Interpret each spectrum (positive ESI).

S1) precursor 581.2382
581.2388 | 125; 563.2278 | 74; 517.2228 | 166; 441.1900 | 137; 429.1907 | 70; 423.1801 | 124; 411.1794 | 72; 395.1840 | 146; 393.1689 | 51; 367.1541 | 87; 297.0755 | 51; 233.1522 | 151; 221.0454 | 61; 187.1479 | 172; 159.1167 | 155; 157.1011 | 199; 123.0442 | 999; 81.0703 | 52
C32H37O10+; most likely C32H36O10 as [M+H]+. No structure assigned. tR 339 s.
Annotated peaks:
m/z 81.0703 C6H9+
m/z 123.0442 C7H7O2+
m/z 157.1011 C12H13+
m/z 159.1167 C12H15+
m/z 187.1479 C14H19+
m/z 221.0454 C11H9O5+
m/z 297.0755 C17H13O5+
m/z 367.1541 C22H23O5+
m/z 393.1689 C24H25O5+ loss of C8H12O5
m/z 411.1794 C24H27O6+ loss of C8H10O4
m/z 423.1801 C25H27O6+ loss of C7H10O4
m/z 429.1907 C24H29O7+ loss of C8H8O3
m/z 441.1900 C25H29O7+ loss of C7H8O3
m/z 517.2228 C31H33O7+ loss of CH2O2 + H2O
m/z 563.2278 C32H35O9+ loss of H2O
m/z 581.2388 C32H37O10+ (precursor)

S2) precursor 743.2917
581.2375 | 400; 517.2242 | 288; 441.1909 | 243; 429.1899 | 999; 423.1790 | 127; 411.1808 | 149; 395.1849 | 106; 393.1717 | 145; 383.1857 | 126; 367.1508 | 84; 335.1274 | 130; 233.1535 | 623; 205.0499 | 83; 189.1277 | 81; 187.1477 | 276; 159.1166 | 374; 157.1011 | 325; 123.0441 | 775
Neutral losses: C6H10O5 to 581.2375. By mass alone: 159.1166 C12H15+, 157.1011 C12H13+, 123.0441 C7H7O2+. Candidate ion formulas, none certain: C39H43N4O11+ (score 0.08, explains 100%). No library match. tR 338 s.

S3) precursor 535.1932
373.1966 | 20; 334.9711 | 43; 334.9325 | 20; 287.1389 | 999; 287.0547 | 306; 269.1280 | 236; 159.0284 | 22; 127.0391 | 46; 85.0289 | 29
Candidate ion formulas, none certain: C25H31N2O11+ (score 0.11, explains 71%). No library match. tR 341 s.

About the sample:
Species: Dryopteris
MS platform: Orbitrap Fusion
Material: leaf
Setting: botanical garden, adult live plants
Title: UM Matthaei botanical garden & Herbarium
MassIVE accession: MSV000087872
